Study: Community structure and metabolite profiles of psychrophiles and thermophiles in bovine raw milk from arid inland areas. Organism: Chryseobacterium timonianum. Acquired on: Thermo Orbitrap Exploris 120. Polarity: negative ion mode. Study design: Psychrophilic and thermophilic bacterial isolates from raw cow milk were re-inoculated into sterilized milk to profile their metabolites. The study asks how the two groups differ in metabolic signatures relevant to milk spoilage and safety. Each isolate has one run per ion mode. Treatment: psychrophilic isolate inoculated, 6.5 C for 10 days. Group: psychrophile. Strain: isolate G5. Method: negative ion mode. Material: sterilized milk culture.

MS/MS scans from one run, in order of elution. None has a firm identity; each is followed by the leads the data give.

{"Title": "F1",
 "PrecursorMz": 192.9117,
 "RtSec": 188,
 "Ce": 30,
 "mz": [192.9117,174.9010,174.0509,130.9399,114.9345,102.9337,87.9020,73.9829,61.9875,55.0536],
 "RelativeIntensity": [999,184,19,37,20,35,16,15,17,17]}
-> Likely inorganic or metal-containing ion. (p = 0.80)

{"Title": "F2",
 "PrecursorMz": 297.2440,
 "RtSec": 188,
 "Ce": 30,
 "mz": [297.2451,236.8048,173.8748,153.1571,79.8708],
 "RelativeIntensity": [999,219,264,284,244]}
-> Ion formula probably C18H33O3-. Some main peaks are unassigned, so the spectrum may be mixed.

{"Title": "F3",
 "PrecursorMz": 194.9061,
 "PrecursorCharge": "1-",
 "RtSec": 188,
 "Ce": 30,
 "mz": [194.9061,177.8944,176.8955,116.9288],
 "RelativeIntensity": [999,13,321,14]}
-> Likely inorganic or metal-containing ion. (p = 0.80)

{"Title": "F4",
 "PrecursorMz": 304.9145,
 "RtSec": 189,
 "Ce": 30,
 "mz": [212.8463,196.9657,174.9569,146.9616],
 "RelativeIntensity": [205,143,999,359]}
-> Likely inorganic or metal-containing ion. (p = 0.65)

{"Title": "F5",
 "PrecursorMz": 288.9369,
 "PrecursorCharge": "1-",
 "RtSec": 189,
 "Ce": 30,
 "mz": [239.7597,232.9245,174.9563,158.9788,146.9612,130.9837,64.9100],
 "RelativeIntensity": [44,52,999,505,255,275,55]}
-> Likely inorganic or metal-containing ion. (p = 0.80)

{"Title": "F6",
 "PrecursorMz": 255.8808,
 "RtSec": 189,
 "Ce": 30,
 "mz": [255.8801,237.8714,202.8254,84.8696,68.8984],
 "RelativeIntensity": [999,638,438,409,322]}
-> Likely inorganic or metal-containing ion. (p = 0.65) The spectrum may be mixed.

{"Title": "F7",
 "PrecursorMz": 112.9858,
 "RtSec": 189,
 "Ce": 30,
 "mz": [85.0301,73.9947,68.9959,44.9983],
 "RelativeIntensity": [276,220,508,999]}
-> Precursor loses CO2 to 68.9959. Composition C2F3O2-; not identified further. Some main peaks are unassigned, so the spectrum may be mixed.

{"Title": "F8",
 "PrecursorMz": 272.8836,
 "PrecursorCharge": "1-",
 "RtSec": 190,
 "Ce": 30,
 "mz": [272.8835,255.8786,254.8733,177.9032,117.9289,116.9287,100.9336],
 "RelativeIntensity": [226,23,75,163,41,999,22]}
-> Likely inorganic or metal-containing ion. (p = 0.80)

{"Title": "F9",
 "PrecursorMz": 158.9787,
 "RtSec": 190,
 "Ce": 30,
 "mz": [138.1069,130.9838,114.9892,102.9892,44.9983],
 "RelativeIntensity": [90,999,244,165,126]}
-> Likely magnesium adduct ion: MgC3H3O6-. (p = 0.86)

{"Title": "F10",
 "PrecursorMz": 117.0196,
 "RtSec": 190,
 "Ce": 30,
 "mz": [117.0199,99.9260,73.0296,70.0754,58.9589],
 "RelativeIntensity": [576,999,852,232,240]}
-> Precursor loses CO2 to 73.0296. Ion C4H5O4-, likely [M-H]- of C4H6O4; structure open. The spectrum may be mixed.

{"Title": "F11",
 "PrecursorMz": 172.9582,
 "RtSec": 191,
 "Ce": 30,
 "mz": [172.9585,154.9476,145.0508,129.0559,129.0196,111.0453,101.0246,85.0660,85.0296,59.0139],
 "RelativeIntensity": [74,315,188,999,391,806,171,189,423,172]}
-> Precursor loses H2O to 154.9476. The spectrum may be mixed.

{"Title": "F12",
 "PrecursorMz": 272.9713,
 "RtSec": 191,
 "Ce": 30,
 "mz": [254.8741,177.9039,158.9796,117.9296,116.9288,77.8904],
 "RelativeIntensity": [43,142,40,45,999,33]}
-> Likely inorganic or metal-containing ion. (p = 0.80) The spectrum may be mixed.

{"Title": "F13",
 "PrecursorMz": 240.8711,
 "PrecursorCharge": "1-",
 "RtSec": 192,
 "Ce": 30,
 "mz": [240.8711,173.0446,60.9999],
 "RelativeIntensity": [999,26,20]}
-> Likely inorganic or metal-containing ion. A better scan would help confirm this. (p = 0.78)

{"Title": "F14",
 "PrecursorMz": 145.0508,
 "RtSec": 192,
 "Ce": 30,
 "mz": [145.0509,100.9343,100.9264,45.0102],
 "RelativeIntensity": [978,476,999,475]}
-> Composition C6H9O4-; not identified further. Some main peaks are unassigned, so the spectrum may be mixed.

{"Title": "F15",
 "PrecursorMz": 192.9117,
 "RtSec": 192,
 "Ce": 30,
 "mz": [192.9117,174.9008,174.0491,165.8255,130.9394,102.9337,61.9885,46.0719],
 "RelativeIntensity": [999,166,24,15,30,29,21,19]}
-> Likely inorganic or metal-containing ion. (p = 0.80)

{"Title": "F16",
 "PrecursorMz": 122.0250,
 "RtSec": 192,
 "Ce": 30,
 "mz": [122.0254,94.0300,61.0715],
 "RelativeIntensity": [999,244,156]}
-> Precursor loses CO to 94.0300. Ion C6H4NO2-, likely [M-H]- of C6H5NO2; structure open. A better scan would help confirm this. (p = 0.85).
Possible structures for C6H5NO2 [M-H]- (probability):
- 5-iminocyclohex-3-ene-1,2-dione, N=C1C=CC(=O)C(=O)C1 (0.14)
- 5-hydroxypyridine-2-carbaldehyde, O=Cc1ccc(O)cn1 (0.04)
- something else (0.82)

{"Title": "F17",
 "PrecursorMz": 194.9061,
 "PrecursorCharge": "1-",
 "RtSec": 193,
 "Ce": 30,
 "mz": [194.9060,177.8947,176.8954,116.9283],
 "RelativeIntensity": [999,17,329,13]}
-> Likely inorganic or metal-containing ion. (p = 0.80)

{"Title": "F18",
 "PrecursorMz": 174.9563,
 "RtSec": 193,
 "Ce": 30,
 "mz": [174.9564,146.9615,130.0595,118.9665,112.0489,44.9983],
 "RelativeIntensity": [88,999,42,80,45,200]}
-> Likely inorganic or metal-containing ion. A better scan would help confirm this. (p = 0.78)

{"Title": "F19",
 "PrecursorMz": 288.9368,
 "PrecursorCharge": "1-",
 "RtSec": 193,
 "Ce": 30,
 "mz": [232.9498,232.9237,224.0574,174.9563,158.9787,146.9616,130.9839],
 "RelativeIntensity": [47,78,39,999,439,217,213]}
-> Likely inorganic or metal-containing ion. (p = 0.80)

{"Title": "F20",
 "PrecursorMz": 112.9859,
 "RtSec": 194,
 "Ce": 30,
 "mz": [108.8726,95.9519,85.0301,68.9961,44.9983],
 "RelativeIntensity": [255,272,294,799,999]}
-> Precursor loses CO2 to 68.9961. Composition C2F3O2-; not identified further. Some main peaks are unassigned, so the spectrum may be mixed.

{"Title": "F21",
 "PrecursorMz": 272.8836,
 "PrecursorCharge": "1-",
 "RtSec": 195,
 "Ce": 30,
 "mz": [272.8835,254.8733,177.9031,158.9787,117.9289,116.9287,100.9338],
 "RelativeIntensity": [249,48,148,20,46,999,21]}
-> Likely inorganic or metal-containing ion. (p = 0.80)

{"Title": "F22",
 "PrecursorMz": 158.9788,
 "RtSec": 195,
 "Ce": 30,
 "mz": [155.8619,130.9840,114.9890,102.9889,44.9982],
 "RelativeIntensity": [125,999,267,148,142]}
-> Likely magnesium adduct ion: MgC3H3O6-. (p = 0.86)

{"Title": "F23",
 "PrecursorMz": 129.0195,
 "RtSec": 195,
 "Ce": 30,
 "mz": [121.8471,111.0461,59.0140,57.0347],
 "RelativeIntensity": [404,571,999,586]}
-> Ion C5H5O4-, likely [M-H]- of C5H6O4; structure open. (p = 0.82) The spectrum may be mixed.
Possible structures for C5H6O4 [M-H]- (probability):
- 2,5-dioxopentanoic acid, O=CCCC(=O)C(=O)O (0.21)
- something else (0.79)

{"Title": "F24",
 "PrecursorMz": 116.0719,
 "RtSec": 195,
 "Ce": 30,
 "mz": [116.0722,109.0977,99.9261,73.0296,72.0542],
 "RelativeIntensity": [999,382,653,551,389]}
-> Ion C5H10NO2-, likely [M-H]- of C5H11NO2; structure open.

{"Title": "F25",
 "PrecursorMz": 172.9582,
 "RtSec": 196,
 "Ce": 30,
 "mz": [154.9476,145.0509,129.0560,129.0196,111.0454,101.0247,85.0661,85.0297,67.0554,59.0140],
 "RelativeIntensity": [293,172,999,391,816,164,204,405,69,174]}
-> Not annotated. The spectrum may be mixed.

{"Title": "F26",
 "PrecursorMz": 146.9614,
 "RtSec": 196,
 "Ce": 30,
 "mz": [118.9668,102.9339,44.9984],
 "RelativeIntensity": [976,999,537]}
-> Likely inorganic or metal-containing ion. A better scan would help confirm this. (p = 0.78)

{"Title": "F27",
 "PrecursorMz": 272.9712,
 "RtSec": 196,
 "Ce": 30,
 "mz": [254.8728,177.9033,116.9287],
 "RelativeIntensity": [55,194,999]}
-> Likely inorganic or metal-containing ion. (p = 0.80) The spectrum may be mixed.

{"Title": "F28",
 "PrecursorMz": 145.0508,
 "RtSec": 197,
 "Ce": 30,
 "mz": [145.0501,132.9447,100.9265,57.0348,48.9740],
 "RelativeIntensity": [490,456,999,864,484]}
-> Composition C6H9O4-; not identified further. Some main peaks are unassigned, so the spectrum may be mixed.

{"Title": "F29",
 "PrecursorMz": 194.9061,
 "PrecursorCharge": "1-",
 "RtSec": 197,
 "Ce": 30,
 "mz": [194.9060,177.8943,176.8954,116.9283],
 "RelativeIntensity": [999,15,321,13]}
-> Likely inorganic or metal-containing ion. (p = 0.80)

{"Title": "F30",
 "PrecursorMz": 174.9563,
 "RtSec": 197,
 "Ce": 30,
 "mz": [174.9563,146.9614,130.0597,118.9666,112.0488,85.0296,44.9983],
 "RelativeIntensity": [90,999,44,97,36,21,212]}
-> Likely inorganic or metal-containing ion. (p = 0.80)

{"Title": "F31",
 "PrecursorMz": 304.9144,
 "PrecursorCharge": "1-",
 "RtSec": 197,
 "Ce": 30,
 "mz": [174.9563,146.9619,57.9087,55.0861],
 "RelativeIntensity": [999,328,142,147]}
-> Likely inorganic or metal-containing ion. (p = 0.65)

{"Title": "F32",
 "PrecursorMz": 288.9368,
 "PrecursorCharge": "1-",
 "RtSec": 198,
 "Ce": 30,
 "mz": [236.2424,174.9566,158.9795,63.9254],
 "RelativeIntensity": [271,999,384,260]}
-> Likely inorganic or metal-containing ion. (p = 0.65)

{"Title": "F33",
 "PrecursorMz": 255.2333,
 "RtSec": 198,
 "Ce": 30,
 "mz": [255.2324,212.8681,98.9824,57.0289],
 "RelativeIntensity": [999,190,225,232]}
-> Ion formula probably C16H31O2-. The spectrum may be mixed.

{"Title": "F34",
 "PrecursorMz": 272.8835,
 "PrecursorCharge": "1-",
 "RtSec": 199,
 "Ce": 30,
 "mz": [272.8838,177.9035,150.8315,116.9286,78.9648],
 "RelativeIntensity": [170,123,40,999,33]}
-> Likely inorganic or metal-containing ion. (p = 0.65)
